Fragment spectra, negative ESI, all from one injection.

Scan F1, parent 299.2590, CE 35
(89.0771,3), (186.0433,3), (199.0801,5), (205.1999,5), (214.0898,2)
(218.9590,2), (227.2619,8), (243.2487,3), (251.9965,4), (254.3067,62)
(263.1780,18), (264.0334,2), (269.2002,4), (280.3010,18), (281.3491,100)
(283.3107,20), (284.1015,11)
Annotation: Best ion formula, uncertain: C18H35O3-. Much of the strong signal is not assigned to this ion. Retention 6096 s.

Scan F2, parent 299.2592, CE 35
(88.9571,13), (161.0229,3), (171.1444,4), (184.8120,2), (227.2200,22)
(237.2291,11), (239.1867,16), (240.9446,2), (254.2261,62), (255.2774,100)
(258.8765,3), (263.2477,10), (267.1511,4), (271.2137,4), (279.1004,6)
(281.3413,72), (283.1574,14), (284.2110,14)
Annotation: Best ion formula, uncertain: C18H35O3-. Much of the strong signal is not assigned to this ion. Retention 6098 s.

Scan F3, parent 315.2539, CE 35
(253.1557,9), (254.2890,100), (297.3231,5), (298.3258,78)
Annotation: Best ion formula, uncertain: C18H35O4-. Much of the strong signal is not assigned to this ion. Retention 6115 s.

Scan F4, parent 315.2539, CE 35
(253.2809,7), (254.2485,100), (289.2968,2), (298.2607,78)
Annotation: Best ion formula, uncertain: C18H35O4-. This scan alone may not settle the call. Retention 6119 s.

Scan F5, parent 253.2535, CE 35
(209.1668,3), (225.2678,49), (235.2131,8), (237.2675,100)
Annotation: Best ion formula, uncertain: C17H33O-. Another ion of the same compound would help confirm this. Much of the strong signal is not assigned to this ion. Retention 6120 s.

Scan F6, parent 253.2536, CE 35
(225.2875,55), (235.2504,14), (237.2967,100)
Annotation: Best ion formula, uncertain: C17H33O-. Another ion of the same compound would help confirm this. Much of the strong signal is not assigned to this ion. Retention 6124 s.

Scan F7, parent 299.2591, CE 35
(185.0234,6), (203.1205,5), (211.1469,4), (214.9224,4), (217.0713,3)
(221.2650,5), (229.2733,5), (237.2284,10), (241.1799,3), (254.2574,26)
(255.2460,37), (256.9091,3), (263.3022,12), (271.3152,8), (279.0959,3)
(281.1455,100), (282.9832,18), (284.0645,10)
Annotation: Best ion formula, uncertain: C18H35O3-. Much of the strong signal is not assigned to this ion. Retention 6133 s.

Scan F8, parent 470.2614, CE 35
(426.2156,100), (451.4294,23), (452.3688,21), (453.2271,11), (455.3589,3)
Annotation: Formula candidates: C19H41N3O8P- 0.24. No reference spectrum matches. Retention 6134 s.

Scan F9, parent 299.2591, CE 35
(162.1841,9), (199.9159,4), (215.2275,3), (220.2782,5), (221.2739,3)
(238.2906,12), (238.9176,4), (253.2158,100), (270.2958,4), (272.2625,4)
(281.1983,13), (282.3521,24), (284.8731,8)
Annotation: Best ion formula, uncertain: C18H35O3-. Retention 6162 s.

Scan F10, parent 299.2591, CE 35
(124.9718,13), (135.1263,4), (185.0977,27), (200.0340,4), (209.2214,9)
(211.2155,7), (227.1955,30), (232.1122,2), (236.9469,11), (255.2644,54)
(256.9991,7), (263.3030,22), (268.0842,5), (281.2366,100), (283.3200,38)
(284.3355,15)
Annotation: Best ion formula, uncertain: C18H35O3-. Much of the strong signal is not assigned to this ion. Retention 6166 s.

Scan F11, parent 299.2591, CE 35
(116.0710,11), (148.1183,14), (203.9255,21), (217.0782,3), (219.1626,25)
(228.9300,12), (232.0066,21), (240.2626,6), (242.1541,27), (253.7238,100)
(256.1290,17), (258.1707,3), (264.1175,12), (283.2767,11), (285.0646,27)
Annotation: Best ion formula, uncertain: C18H35O3-. Much of the strong signal is not assigned to this ion. Retention 6167 s.

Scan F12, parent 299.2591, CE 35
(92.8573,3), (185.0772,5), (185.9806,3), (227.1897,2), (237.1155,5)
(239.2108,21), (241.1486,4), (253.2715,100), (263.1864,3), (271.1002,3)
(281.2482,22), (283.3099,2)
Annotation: Best ion formula, uncertain: C18H35O3-. Much of the strong signal is not assigned to this ion. Retention 6168 s.

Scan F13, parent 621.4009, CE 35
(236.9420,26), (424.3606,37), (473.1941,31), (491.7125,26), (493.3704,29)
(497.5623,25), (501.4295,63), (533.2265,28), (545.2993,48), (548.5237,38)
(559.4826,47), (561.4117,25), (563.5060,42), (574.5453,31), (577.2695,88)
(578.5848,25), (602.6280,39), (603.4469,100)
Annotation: Best ion formula, uncertain: C35H57O9-. Much of the strong signal is not assigned to this ion. Retention 6200 s.

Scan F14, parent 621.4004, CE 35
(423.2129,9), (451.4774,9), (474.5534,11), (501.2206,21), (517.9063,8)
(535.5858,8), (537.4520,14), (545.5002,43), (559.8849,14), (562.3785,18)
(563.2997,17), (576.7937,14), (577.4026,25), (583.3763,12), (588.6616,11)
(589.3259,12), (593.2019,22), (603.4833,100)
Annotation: Best ion formula, uncertain: C35H57O9-. Much of the strong signal is not assigned to this ion. Retention 6204 s.

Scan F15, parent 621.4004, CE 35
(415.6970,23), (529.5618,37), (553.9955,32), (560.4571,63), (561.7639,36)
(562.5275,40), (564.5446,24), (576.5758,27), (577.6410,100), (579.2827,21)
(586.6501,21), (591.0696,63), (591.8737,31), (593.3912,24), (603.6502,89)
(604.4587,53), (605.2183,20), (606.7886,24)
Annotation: Best ion formula, uncertain: C35H57O9-. Much of the strong signal is not assigned to this ion. Retention 6206 s.

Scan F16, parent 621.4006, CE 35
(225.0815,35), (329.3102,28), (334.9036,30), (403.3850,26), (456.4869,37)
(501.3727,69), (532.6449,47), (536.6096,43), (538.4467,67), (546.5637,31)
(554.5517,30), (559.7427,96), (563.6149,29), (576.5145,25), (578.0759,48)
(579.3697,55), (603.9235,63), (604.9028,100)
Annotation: Best ion formula, uncertain: C35H57O9-. Much of the strong signal is not assigned to this ion. Retention 6210 s.

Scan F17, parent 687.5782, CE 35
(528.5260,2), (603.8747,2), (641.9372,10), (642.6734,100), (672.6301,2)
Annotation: Reads as inorganic or metal-containing ion. Retention 6247 s.

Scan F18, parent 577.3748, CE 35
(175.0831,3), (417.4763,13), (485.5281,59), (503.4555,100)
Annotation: Best ion formula, uncertain: C33H53O8-. This scan alone may not settle the call. Much of the strong signal is not assigned to this ion. Retention 6259 s.

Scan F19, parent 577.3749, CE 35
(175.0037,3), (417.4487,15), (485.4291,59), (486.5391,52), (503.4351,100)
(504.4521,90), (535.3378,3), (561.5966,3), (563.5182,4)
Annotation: Best ion formula, uncertain: C33H53O8-. This scan alone may not settle the call. Much of the strong signal is not assigned to this ion. Retention 6262 s.

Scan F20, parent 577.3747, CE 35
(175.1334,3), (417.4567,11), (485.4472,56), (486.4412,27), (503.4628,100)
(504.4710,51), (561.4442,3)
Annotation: Best ion formula, uncertain: C33H53O8-. This scan alone may not settle the call. Much of the strong signal is not assigned to this ion. Retention 6264 s.

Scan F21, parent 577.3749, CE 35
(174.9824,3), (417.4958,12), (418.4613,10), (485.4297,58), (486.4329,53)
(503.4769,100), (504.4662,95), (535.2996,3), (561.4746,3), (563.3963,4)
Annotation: Best ion formula, uncertain: C33H53O8-. This scan alone may not settle the call. Much of the strong signal is not assigned to this ion. Retention 6267 s.

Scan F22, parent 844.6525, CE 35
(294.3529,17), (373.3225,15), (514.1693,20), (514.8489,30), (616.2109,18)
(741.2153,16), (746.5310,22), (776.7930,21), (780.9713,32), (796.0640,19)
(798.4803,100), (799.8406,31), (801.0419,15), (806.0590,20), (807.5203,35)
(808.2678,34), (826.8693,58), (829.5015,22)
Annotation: Best ion formula, uncertain: C47H90NO11-. Much of the strong signal is not assigned to this ion. Retention 6268 s.

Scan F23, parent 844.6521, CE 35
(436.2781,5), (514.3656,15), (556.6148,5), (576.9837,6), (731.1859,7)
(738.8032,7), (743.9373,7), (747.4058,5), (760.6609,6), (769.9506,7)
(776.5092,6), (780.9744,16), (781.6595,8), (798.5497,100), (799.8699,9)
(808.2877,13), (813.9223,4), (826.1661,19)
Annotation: Best ion formula, uncertain: C47H90NO11-. Much of the strong signal is not assigned to this ion. Retention 6271 s.

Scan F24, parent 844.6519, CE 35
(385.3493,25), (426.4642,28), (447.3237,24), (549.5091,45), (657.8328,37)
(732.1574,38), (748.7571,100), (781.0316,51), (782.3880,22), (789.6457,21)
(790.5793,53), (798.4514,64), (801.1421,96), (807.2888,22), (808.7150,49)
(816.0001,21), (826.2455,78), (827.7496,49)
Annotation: Best ion formula, uncertain: C47H90NO11-. Much of the strong signal is not assigned to this ion. Retention 6273 s.

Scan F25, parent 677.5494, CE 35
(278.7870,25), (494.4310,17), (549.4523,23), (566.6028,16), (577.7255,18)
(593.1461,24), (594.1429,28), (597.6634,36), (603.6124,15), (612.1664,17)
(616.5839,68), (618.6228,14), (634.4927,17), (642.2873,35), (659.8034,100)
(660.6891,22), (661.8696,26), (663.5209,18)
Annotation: Reads as inorganic or metal-containing ion. Retention 6282 s.

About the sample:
Listed for the study as a whole: Petroselinum crispum, blank sample
Instrument: LTQ-FT (Thermo Fisher Scientific)
This injection: treatment: cultivation shelf grown, 34S labeled; cultivar: Paramount; tissue: root
Dataset: LC-MS analysis of parsley
